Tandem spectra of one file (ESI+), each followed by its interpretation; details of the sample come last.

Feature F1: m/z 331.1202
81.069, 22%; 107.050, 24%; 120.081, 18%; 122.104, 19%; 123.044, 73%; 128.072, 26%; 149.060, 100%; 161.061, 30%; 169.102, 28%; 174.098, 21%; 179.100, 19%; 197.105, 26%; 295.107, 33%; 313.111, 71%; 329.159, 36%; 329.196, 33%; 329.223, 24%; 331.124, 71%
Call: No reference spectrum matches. Formula candidates: C17H20N2O3P+, score 0.50. Top candidate: [M+H]+ of C17H19N2O3P. Assuming C17H20N2O3P+: assigned ions: 169.102 C13H13+, 120.081 C8H10N+, 81.069 C6H9+. Neutral losses: H2O to 313.111. tR 2.9 min.

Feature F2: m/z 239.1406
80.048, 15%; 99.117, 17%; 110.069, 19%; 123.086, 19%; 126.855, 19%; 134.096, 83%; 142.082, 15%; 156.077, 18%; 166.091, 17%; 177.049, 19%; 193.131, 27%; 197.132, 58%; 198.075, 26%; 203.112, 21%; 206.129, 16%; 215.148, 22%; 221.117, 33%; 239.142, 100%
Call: Ion formula C12H19N2O3+; adduct and structure open. This scan alone may not settle the call. Some main peaks are unassigned, so the spectrum may be mixed. tR 3.0 min.

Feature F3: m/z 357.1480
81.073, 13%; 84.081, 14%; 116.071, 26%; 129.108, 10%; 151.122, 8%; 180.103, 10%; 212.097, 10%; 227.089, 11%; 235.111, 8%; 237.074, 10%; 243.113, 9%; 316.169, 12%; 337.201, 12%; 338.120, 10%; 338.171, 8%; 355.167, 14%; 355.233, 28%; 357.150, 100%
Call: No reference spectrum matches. Formula: undetermined. Small ions: 116.071 C5H10NO2+, 84.081 C5H10N+. tR 3.0 min.

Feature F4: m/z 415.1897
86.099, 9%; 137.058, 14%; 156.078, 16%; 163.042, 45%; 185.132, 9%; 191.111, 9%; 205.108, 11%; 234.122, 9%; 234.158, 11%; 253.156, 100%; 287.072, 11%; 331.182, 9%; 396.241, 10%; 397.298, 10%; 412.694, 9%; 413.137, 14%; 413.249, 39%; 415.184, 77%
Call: C22H27N2O6+; most likely C22H26N2O6 as [M+H]+. No structure assigned. This scan alone may not settle the call. Estimated probability 0.70. tR 3.0 min.
Candidates for C22H26N2O6 [M+H]+, with the chance of each: O=C(C=Cc1ccc(O)c(O)c1)NCCCCNC(=O)CCc1ccc(O)c(O)c1 (in silico): 0.10 | none of these: 0.90
Peak formulas, by exact mass: m/z 137.058 C3H9N2O4+ | m/z 185.132 C14H17+ | m/z 205.108 C9H17O5+ | m/z 253.156 C13H21N2O3+ | m/z 287.072 C19H11O3+ | m/z 415.184 C22H27N2O6+ (precursor)

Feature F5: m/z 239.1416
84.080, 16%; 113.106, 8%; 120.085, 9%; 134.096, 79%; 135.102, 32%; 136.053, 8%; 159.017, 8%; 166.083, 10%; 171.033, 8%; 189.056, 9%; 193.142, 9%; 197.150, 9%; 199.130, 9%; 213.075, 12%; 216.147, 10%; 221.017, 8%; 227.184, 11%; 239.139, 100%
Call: C12H19N2O3+; most likely C12H18N2O3 as [M+H]+. No structure assigned. This scan alone may not settle the call. Estimated probability 0.83. tR 3.0 min.
Candidates for C12H18N2O3 [M+H]+, with the chance of each: CC(=O)NC(CCCCn1cccc1)C(=O)O (in silico): 0.10 | CC(=O)c1cccn1CCCCC(N)C(=O)O (in silico): 0.04 | none of these: 0.86
Peak formulas, by exact mass: m/z 84.080 C5H10N+ | m/z 134.096 C9H12N+ | m/z 239.139 C12H19N2O3+ (precursor)

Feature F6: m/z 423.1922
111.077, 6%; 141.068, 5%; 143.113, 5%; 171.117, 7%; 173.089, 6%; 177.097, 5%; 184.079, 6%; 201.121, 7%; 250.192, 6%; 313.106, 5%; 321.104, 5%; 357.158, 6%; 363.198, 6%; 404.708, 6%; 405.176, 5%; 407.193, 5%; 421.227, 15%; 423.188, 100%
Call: C22H28N2NaO5+; most likely C22H28N2O5 as [M+Na]+. No structure assigned. Class: Phenols. Another ion of the same compound would help confirm this. Estimated probability 0.85. tR 3.0 min.
Peak formulas, by exact mass: m/z 111.077 C5H12NaO+ | m/z 171.117 C13H15+ | m/z 173.089 C5H14N2NaO3+ | m/z 201.121 C7H18N2NaO3+ | m/z 423.188 C22H28N2NaO5+ (precursor)

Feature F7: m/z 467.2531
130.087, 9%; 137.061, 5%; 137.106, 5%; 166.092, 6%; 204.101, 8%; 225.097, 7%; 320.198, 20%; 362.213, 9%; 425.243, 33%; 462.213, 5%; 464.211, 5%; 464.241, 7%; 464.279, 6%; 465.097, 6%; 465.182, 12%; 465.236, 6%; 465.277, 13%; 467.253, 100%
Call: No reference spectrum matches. Formula: undetermined. Neutral losses: C2H2O to 425.243. tR 3.0 min.

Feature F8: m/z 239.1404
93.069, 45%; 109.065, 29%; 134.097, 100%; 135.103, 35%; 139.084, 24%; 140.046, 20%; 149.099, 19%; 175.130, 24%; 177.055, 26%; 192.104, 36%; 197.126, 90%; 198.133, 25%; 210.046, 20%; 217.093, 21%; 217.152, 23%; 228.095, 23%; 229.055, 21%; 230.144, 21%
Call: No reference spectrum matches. Formula: undetermined. tR 3.0 min.

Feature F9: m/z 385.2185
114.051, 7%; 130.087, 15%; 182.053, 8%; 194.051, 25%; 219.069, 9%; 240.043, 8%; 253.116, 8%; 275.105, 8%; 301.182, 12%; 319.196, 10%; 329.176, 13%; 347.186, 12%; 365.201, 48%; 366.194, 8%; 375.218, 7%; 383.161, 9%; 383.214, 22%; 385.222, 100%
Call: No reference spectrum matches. Formula: undetermined. tR 3.0 min.

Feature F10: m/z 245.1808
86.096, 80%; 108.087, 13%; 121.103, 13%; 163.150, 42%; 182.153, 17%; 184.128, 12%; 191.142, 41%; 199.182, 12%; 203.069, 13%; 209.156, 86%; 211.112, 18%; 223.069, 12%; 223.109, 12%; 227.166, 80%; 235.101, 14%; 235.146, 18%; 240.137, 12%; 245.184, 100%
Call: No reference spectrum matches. Formula: undetermined. Small ions: 86.096 C5H12N+. tR 3.1 min.

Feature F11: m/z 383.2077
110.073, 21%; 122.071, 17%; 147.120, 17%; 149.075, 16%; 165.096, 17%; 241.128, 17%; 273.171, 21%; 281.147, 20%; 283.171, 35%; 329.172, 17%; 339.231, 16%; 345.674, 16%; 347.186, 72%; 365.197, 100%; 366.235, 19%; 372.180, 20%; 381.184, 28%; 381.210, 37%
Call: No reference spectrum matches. Formula: undetermined. Neutral losses: H2O to 365.197, 2 H2O to 347.186. tR 3.1 min.

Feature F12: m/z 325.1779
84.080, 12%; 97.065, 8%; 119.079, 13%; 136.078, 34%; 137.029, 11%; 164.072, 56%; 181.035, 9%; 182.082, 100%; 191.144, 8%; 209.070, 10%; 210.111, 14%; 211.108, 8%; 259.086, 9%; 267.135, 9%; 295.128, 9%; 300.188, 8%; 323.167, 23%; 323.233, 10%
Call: Ion formula probably C16H25N2O5+. This scan alone may not settle the call. Estimated probability 0.60. tR 3.1 min.
Peak formulas, by exact mass: m/z 84.080 C5H10N+ | m/z 97.065 C6H9O+ | m/z 164.072 C9H10NO2+ | m/z 182.082 C9H12NO3+ | m/z 191.144 C13H19O+ | m/z 209.070 C13H9N2O+ | m/z 211.108 C10H15N2O3+ | m/z 267.135 C13H19N2O4+ | m/z 295.128 C14H19N2O5+

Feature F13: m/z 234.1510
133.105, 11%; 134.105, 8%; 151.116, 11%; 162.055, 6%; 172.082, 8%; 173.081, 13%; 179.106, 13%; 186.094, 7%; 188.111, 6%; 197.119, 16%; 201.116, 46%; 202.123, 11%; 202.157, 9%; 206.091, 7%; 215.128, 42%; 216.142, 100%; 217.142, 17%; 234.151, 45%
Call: Ion formula probably C14H20NO2+. tR 3.2 min.

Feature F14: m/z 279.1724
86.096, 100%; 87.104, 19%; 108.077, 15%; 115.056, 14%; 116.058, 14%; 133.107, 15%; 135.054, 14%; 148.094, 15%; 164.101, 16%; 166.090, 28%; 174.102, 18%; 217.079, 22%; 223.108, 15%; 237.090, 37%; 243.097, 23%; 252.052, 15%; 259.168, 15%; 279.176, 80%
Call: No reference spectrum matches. Formula: undetermined. Neutral losses: HF to 259.168, C4H8 to 223.108. Small ions: 115.056 C9H7+, 86.096 C5H12N+. tR 3.2 min.

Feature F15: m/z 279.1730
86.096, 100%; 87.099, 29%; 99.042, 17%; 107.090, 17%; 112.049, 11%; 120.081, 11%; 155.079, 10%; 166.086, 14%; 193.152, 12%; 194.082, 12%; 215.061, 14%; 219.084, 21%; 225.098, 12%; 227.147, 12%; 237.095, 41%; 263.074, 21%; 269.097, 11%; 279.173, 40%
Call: Ion formula C15H23N2O3+; adduct and structure open. This scan alone may not settle the call. tR 3.2 min.

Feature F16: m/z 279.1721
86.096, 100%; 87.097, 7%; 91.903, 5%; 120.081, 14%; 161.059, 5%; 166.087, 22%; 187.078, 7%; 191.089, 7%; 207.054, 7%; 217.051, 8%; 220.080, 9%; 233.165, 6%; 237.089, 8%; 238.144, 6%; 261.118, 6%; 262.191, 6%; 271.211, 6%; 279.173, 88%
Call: C15H23N2O3+; most likely C15H22N2O3 as [M+H]+. No structure assigned. Estimated probability 0.87. tR 3.2 min.
Candidates for C15H22N2O3 [M+H]+, with the chance of each: H-Leu-Phe-OH, CC(C)CC(N)C(=O)NC(Cc1ccccc1)C(=O)O: 0.14 | H-Ile-Phe, CCC(C)C(N)C(=O)NC(Cc1ccccc1)C(=O)O: 0.05 | none of these: 0.81
Peak formulas, by exact mass: m/z 86.096 C5H12N+ | m/z 120.081 C8H10N+ | m/z 161.059 C10H9O2+ | m/z 166.087 C9H12NO2+ | m/z 233.165 C14H21N2O+ | m/z 238.144 C13H20NO3+ | m/z 279.173 C15H23N2O3+ (precursor)

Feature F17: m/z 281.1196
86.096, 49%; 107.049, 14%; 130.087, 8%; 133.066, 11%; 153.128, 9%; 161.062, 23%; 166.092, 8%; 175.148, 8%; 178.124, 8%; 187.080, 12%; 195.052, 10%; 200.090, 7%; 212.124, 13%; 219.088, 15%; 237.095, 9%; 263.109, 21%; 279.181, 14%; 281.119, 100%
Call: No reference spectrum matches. Formula: undetermined. Neutral losses: H2O to 263.109. Small ions: 86.096 C5H12N+. tR 3.2 min.

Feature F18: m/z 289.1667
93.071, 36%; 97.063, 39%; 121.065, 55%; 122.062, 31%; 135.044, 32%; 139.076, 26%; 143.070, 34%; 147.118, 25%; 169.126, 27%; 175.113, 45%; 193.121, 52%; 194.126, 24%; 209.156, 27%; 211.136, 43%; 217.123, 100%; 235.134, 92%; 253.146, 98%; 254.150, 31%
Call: C14H25O6+; most likely C14H24O6 as [M+H]+. No structure assigned. This scan alone may not settle the call. Estimated probability 0.75. tR 3.2 min.
Candidates for C14H24O6 [M+H]+, with the chance of each: 3,10-dihydroxy-4,9-dimethyldodec-6-enedioic acid, CC(CC=CCC(C)C(O)CC(=O)O)C(O)CC(=O)O: 0.25 | none of these: 0.75
Peak formulas, by exact mass: m/z 93.071 C7H9+ | m/z 121.065 C8H9O+ | m/z 135.044 C8H7O2+ | m/z 139.076 C8H11O2+ | m/z 143.070 C7H11O3+ | m/z 147.118 C11H15+ | m/z 175.113 C12H15O+ | m/z 193.121 C12H17O2+ | m/z 209.156 C13H21O2+ | m/z 217.123 C14H17O2+ | m/z 235.134 C14H19O3+ | m/z 253.146 C14H21O4+

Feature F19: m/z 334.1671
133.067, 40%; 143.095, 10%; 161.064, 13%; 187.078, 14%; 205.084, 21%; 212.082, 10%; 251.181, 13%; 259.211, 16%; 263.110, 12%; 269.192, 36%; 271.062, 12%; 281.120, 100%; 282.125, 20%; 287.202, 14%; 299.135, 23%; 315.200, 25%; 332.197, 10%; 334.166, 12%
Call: Ion formula probably C18H24NO5+. This scan alone may not settle the call. tR 3.2 min.

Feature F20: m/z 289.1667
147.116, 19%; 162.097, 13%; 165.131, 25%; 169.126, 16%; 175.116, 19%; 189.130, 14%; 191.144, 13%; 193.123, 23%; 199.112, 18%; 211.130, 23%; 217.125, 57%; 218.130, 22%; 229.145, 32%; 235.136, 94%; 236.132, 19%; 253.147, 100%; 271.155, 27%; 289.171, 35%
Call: Ion formula C14H25O6+; adduct and structure open. This scan alone may not settle the call. tR 3.3 min.

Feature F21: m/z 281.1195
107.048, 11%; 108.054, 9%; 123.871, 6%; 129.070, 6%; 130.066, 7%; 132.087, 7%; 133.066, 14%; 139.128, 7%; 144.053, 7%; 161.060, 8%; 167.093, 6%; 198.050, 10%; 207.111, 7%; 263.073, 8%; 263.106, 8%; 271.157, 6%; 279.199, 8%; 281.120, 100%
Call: Ion formula C18H17O3+; adduct and structure open. This scan alone may not settle the call. tR 3.3 min.

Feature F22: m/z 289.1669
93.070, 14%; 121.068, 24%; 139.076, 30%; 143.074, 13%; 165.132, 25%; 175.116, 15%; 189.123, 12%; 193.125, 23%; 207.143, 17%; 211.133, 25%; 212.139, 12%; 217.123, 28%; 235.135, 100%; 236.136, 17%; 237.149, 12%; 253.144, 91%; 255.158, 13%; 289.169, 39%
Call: C14H25O6+; most likely C14H24O6 as [M+H]+. No structure assigned. This scan alone may not settle the call. Estimated probability 0.77. tR 3.3 min.
Candidates for C14H24O6 [M+H]+, with the chance of each: 3,10-dihydroxy-4,9-dimethyldodec-6-enedioic acid, CC(CC=CCC(C)C(O)CC(=O)O)C(O)CC(=O)O: 0.25 | none of these: 0.75
Peak formulas, by exact mass: m/z 93.070 C7H9+ | m/z 139.076 C8H11O2+ | m/z 211.133 C12H19O3+ | m/z 217.123 C14H17O2+ | m/z 235.135 C14H19O3+ | m/z 253.144 C14H21O4+ | m/z 289.169 C14H25O6+ (precursor)

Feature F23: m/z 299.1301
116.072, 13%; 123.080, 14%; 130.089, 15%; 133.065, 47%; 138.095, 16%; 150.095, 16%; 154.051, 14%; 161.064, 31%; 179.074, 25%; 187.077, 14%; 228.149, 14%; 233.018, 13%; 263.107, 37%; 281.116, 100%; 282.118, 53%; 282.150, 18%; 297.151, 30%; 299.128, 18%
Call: Ion formula probably C18H19O4+. Some main peaks are unassigned, so the spectrum may be mixed. tR 3.3 min.

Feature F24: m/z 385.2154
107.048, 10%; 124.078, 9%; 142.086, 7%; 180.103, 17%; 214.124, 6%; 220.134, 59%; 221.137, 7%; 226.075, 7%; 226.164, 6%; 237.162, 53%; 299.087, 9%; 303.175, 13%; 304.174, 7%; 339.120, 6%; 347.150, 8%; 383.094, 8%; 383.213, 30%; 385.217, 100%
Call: Ion formula probably C22H29N2O4+. This scan alone may not settle the call. Estimated probability 0.85. tR 3.3 min.
Peak formulas, by exact mass: m/z 142.086 C7H12NO2+ | m/z 180.103 C10H14NO2+ | m/z 214.124 C14H16NO+ | m/z 220.134 C13H18NO2+ | m/z 237.162 C13H21N2O2+

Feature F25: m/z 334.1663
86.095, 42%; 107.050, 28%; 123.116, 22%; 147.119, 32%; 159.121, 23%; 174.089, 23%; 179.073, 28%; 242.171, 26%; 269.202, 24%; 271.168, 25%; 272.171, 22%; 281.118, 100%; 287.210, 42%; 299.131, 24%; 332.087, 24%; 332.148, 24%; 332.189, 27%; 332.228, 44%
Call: Ion formula probably C18H24NO5+. This scan alone may not settle the call. Some main peaks are unassigned, so the spectrum may be mixed. tR 3.3 min.

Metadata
Sample origin: Mus musculus
Instrument: maXis
Preparation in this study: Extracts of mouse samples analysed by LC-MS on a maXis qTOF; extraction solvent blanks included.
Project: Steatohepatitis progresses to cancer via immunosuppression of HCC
Tags: HCC, NAFLD, NASH
